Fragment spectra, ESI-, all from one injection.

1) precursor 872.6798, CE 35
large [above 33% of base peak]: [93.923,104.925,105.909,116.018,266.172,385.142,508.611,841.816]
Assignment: Ion formula probably C49H94NO11-. A better scan would help confirm this. Some main peaks are unassigned, so the spectrum may be mixed. RT = 9.8 min

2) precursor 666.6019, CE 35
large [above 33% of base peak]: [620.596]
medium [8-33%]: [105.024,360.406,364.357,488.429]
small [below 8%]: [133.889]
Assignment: Ion formula probably C41H80NO5-. RT = 9.8 min.
Peaks:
- 620.596 = C40H78NO3- loss of CH2O2
- 488.429 = C28H58NO5- loss of C13H22
- 364.357 = C24H46NO-

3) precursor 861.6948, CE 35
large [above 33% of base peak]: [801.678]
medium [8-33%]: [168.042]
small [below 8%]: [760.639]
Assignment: A weak lead: SM 42:1;O2, C47H95N2O6P, [M+HCOO]-. What was isolated is the M+2 isotope of that ion. RT = 9.8 min

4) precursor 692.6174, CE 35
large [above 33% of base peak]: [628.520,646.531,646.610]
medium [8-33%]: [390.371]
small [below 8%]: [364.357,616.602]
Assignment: Composition C43H82NO5-; not identified further. This ion alone may not settle the call. Some main peaks are unassigned, so the spectrum may be mixed. RT = 9.8 min

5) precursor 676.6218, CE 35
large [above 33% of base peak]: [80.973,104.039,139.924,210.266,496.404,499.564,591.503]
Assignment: Ion formula probably C43H82NO4-. A better scan would help confirm this. Some main peaks are unassigned, so the spectrum may be mixed. RT = 9.8 min

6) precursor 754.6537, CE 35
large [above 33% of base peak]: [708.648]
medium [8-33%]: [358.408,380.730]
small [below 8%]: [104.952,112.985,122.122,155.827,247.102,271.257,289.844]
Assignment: Ion formula probably C45H88NO7-. The spectrum may be mixed. RT = 9.8 min.
Peaks:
- 708.648 = C44H86NO5- loss of CH2O2

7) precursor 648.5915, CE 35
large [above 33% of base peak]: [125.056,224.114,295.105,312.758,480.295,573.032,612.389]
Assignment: Ion formula probably C41H78NO4-. This ion alone may not settle the call. Some main peaks are unassigned, so the spectrum may be mixed. The spectrum may be mixed. RT = 9.8 min

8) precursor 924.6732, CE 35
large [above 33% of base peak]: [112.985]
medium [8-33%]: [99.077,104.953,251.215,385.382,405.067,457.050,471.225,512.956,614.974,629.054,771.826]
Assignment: Composition C50H95NNaO12-; not identified further. This ion alone may not settle the call. RT = 9.8 min

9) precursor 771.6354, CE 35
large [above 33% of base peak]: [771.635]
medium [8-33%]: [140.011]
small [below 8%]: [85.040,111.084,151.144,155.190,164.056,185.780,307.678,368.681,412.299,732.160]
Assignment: A weak lead: PE-Cer 42:1;O2, C44H89N2O6P, [M-H]-. RT = 9.8 min

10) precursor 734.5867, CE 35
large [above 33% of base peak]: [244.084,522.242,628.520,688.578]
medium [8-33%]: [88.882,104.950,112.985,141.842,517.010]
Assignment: Ion formula probably C42H81NNaO7-. This ion alone may not settle the call. RT = 9.8 min.
Peaks:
- 688.578 = C41H79NNaO5- loss of CH2O2
- 244.084 = C10H14NO6-
- 112.985 = C2H2NaO4-

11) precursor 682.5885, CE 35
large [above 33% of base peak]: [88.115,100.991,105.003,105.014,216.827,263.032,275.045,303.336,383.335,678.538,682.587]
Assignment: Ion formula probably C42H81ClNO3-. This ion alone may not settle the call. Some main peaks are unassigned, so the spectrum may be mixed. RT = 9.8 min

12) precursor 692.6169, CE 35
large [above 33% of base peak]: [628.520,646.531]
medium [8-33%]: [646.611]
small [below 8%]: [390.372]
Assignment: Composition C43H82NO5-; not identified further. Some main peaks are unassigned, so the spectrum may be mixed. The spectrum may be mixed. RT = 9.7 min

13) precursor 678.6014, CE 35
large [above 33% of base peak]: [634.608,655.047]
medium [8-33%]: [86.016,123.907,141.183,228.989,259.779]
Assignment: Ion formula probably C42H80NO5-. A better scan would help confirm this. Some main peaks are unassigned, so the spectrum may be mixed. RT = 9.8 min

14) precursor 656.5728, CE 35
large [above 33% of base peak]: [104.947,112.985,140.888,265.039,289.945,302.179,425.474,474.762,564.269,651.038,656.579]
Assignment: Ion formula probably C40H79ClNO3-. This ion alone may not settle the call. Some main peaks are unassigned, so the spectrum may be mixed. RT = 9.8 min

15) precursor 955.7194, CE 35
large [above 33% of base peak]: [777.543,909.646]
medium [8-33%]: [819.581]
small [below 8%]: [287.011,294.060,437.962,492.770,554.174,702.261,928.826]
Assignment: Ion formula probably C56H100NaO10-. This ion alone may not settle the call. Some main peaks are unassigned, so the spectrum may be mixed. RT = 9.8 min

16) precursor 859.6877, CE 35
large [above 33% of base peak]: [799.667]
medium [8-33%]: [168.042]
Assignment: Likely formula C47H95N2O6P ([M+HCOO]-, ion C48H96N2O8P-). RT = 9.8 min.
Peaks:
- 799.667 = C46H92N2O6P- loss of C2H4O2
- 168.042 = C4H11NO4P-

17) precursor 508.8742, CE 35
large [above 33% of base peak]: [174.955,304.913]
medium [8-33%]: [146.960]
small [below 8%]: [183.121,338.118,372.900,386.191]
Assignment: Reads as inorganic or metal-containing ion. The spectrum may be mixed. RT = 9.8 min

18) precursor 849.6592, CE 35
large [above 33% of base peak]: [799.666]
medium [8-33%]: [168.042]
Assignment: A weak lead: SM 42:1;O2, C47H95N2O6P, [M+Cl]-. RT = 9.7 min

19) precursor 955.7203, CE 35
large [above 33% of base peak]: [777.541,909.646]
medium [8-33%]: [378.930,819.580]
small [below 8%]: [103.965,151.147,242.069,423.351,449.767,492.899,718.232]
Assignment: Ion formula probably C56H100NaO10-. This ion alone may not settle the call. Some main peaks are unassigned, so the spectrum may be mixed. RT = 9.7 min

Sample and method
Sample origin: Homo sapiens
MS platform: Obitrap ID-X Tribrid
This injection: time: 2-10 days (fresh, pre-placement); material: tibial bone; method: HILIC, negative ESI, metabolomics; clinical group: deceased body donor; decomposition stage: Fresh
Project: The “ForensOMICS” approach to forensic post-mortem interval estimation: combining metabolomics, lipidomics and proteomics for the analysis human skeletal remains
